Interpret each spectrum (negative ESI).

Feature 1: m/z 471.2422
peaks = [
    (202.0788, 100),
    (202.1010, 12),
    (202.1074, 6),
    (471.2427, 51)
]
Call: Tentatively CC(CCC(=O)O)C1CCC2C3CCC4CC(OS(=O)(=O)O)CCC4(C)C3CC(O)C12C or a related isomer (C24H40O7S, [M-H]-). Estimated probability 0.50. tR 28.5 min. CE 25.
Ranked candidates for C24H40O7S [M-H]-: Chenodeoxycholic acid sulfate, CC(CCC(=O)O)C1CCC2C3C(OS(=O)(=O)O)CC4CC(O)CCC4(C)C3CCC12C (8%); deoxycholic acid 12-sulfate, CC(CCC(=O)O)C1CCC2C3CCC4CC(O)CCC4(C)C3CC(OS(=O)(=O)O)C12C (7%); deoxycholic acid sulfate, CC(CCC(=O)OS(=O)(=O)O)C1CCC2C3C(O)CC4CCCCC4(C)C3CC(O)C12C (5%); CC(CCC(=O)O)C1CCC2C3CCC4CC(OS(=O)(=O)O)CCC4(C)C3CC(O)C12C (3%); something else (77%)

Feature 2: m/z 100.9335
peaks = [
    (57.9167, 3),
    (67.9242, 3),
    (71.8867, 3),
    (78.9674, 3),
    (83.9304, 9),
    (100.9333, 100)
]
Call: Likely inorganic or metal-containing ion. Estimated probability 0.65. tR 28.5 min. CE 25.

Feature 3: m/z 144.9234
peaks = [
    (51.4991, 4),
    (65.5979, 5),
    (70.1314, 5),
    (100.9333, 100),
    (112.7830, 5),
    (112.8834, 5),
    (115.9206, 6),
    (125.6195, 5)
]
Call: Likely inorganic or metal-containing ion. A better scan would help confirm this. Estimated probability 0.78. tR 28.6 min. CE 25.

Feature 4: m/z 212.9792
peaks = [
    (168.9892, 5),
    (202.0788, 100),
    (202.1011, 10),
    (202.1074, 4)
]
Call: Composition C4F7O2-; not identified further. Some main peaks are unassigned, so the spectrum may be mixed. tR 28.8 min. CE 25.

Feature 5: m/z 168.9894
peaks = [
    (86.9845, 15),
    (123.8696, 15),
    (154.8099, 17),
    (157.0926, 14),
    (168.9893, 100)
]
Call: Likely inorganic or metal-containing ion. A better scan would help confirm this. Estimated probability 0.78. tR 28.8 min. CE 25.

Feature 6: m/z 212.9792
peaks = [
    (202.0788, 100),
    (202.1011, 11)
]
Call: Composition C4F7O2-; not identified further. Some main peaks are unassigned, so the spectrum may be mixed. tR 29.5 min. CE 25.

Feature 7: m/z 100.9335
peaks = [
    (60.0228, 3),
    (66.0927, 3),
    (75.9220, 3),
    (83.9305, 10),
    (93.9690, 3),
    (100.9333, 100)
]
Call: Likely inorganic or metal-containing ion. Estimated probability 0.65. tR 29.8 min. CE 25.

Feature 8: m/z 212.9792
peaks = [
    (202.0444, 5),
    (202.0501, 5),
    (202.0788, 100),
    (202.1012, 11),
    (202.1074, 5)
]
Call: Composition C4F7O2-; not identified further. Some main peaks are unassigned, so the spectrum may be mixed. tR 30.5 min. CE 25.

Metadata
Organism: Homo sapiens
Instrument: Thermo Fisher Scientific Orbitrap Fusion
Run details: material: infant stool; clinical group: maternal vitamin D deficient (25-D <20 ng/mL); extract: methanol; vitamin d status: Low; chromatography: Reversed phase; Phenomenex Luna C18 (100 mm x 1 mm, 3-micron, 100 angstrom Pore); sample source: Infant Stool MS Ionization
Study: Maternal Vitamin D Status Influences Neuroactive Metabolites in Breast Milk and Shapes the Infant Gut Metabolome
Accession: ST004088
